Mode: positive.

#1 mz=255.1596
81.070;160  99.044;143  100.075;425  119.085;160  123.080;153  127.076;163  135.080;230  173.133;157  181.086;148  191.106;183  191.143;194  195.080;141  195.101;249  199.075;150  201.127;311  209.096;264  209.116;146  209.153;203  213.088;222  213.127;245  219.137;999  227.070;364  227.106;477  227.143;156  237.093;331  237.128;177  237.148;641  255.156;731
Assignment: Ion C14H23O4+, likely [M+H]+ of C14H22O4; structure open. Retention 366 s.
Peak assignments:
- 255.156: C14H23O4+ (precursor)
- 237.148: C14H21O3+
- 219.137: C14H19O2+
- 209.153: C13H21O2+
- 209.116: C12H17O3+
- 201.127: C14H17O+
- 195.101: C11H15O3+
- 191.143: C13H19O+
- 191.106: C12H15O2+
- 181.086: C10H13O3+
- 173.133: C13H17+
- 135.080: C9H11O+
- 127.076: C7H11O2+
- 123.080: C8H11O+
- 119.085: C9H11+
- 99.044: C5H7O2+
- 81.070: C6H9+

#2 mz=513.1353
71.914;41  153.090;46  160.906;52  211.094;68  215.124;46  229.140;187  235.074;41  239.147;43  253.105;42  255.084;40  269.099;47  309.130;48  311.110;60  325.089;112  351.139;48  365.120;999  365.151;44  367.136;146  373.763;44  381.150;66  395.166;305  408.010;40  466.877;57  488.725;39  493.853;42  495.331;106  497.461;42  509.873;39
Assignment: Best ion formula, uncertain: C24H26NaO11+. Retention 371 s.
Peak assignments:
- 365.120: C16H22NaO8+
- 325.089: C13H18NaO8+
- 311.110: C13H20NaO7+
- 269.099: C11H18NaO6+
- 255.084: C10H16NaO6+
- 211.094: C9H16NaO4+
- 153.090: C9H13O2+

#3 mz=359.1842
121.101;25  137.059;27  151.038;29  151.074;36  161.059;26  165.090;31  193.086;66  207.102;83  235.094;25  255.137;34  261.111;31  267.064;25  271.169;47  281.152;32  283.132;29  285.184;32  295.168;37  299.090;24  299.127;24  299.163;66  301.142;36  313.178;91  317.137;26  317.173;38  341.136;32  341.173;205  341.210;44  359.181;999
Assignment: Mass differences fit H2O to 341.173, C2H2O to 317.173, CH2O2 to 313.178, C2H4O2 to 299.163. Low-mass fragments fit 151.038 C8H7O3+, 121.101 C9H13+. Retention 413 s.

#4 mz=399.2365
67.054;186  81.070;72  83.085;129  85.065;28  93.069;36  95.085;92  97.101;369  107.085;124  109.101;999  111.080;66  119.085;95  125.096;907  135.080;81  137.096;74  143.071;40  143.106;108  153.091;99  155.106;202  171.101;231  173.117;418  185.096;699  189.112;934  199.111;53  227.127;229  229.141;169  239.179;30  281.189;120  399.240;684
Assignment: Tentative formulas, best first: C21H35O7+, score 0.80. Assuming C21H35O7+: assigned ions: 281.189 C20H25O+, 227.127 C12H19O4+, 199.111 C14H15O+, 189.112 C9H17O4+, 185.096 C13H13O+, 173.117 C9H17O3+, 171.101 C9H15O3+, 155.106 C9H15O2+, 153.091 C9H13O2+, 143.106 C8H15O2+, 143.071 C7H11O3+, 137.096 C9H13O+, 135.080 C9H11O+, 125.096 C8H13O+, 119.085 C9H11+, 111.080 C7H11O+, 109.101 C8H13+, 107.085 C8H11+, 97.101 C7H13+, 95.085 C7H11+, 83.085 C6H11+, 81.070 C6H9+, 67.054 C5H7+. Retention 454 s.

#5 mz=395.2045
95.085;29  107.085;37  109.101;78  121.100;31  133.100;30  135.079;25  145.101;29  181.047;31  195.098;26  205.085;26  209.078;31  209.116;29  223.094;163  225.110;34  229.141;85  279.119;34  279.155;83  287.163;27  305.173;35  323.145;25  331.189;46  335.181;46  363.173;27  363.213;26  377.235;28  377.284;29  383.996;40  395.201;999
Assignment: Mass differences fit CH2O2 + H2O to 331.189. Low-mass fragments fit 145.101 C11H13+, 109.101 C8H13+, 95.085 C7H11+. Retention 482 s.

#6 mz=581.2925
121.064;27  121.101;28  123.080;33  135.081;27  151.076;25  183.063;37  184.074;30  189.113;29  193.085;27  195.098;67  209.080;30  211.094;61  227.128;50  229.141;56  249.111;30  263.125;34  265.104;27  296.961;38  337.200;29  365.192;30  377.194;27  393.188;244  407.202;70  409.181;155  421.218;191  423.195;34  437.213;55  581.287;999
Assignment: Low-mass fragments fit 135.081 C9H11O+, 123.080 C8H11O+, 121.101 C9H13+, 121.064 C8H9O+. Retention 508 s.

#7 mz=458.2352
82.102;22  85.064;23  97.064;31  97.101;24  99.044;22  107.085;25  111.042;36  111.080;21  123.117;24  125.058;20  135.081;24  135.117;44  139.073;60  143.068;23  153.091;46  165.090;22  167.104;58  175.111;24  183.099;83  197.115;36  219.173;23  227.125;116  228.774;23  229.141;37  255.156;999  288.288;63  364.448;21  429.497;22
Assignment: Best ion formula, uncertain: C20H37NNaO9+. Retention 526 s.
Peak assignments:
- 255.156: C12H24NaO4+
- 227.125: C10H20NaO4+
- 183.099: C8H16NaO3+
- 167.104: C8H16NaO2+
- 153.091: C9H13O2+
- 139.073: C6H12NaO2+
- 135.117: C10H15+

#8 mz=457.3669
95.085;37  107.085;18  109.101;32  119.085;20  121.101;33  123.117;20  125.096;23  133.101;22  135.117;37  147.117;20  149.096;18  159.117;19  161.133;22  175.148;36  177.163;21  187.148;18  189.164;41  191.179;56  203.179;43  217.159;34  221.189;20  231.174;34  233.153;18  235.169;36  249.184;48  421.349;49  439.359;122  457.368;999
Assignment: Ion formula C30H49O3+; adduct and structure open. Retention 583 s.
Peak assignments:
- 457.368: C30H49O3+ (precursor)
- 249.184: C16H25O2+
- 235.169: C15H23O2+
- 233.153: C15H21O2+
- 231.174: C16H23O+
- 221.189: C15H25O+
- 217.159: C15H21O+
- 203.179: C15H23+
- 191.179: C14H23+
- 189.164: C14H21+
- 187.148: C14H19+
- 177.163: C13H21+
- 175.148: C13H19+
- 161.133: C12H17+
- 159.117: C12H15+
- 149.096: C10H13O+
- 147.117: C11H15+
- 135.117: C10H15+
- 133.101: C10H13+
- 125.096: C8H13O+
- 123.117: C9H15+
- 121.101: C9H13+
- 119.085: C9H11+
- 109.101: C8H13+
- 107.085: C8H11+
- 95.085: C7H11+

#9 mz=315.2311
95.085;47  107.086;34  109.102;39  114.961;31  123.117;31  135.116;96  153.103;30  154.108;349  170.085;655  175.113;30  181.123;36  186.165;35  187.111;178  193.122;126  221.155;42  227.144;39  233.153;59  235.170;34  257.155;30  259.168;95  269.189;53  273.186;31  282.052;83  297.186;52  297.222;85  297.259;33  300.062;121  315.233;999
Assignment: Best ion formula, uncertain: C21H31O2+. Retention 626 s.

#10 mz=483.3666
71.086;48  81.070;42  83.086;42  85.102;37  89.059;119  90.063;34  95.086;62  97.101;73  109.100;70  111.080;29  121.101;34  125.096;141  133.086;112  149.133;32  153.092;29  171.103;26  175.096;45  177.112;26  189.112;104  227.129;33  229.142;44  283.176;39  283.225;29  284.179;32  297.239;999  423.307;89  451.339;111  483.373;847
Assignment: Low-mass fragments fit 133.086 C6H13O3+, 125.096 C8H13O+, 97.101 C7H13+, 95.086 C7H11+, 89.059 C4H9O2+. Retention 651 s.

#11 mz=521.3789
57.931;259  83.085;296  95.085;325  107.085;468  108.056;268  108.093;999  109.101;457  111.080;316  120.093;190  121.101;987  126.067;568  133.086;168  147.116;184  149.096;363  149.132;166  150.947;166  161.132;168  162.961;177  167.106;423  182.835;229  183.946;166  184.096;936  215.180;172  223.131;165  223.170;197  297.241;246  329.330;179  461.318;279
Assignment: Low-mass fragments fit 161.132 C12H17+, 149.132 C11H17+, 149.096 C10H13O+, 133.086 C6H13O3+, 121.101 C9H13+, 111.080 C7H11O+, 109.101 C8H13+, 107.085 C8H11+, 95.085 C7H11+, 83.085 C6H11+. Tentative formulas, best first: C26H53N2O8+, score 0.30. Retention 655 s.

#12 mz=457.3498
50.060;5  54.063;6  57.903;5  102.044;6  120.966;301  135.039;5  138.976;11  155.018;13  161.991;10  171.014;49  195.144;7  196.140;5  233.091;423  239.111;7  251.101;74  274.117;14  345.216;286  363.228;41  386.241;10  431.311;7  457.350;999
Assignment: Best ion formula, uncertain: C24H50NaO6+. This ion alone may not settle the call. Much of the strong signal is not assigned to this ion. Retention 715 s.

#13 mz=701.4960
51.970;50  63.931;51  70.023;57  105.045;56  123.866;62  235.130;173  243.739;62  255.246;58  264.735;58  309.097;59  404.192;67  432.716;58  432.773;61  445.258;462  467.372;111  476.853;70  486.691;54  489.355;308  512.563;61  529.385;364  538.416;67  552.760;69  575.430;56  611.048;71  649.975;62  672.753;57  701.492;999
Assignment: Ion formula C40H70NaO8+; adduct and structure open. This scan alone may not settle the call. Retention 722 s.

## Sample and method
Source given for the study: environmental samples
Mass spectrometer: LTQ Orbitrap Elite
Study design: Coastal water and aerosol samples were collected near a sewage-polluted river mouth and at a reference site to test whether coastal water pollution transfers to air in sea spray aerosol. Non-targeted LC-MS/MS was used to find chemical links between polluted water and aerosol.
Material: sea spray aerosol on filter
Dataset: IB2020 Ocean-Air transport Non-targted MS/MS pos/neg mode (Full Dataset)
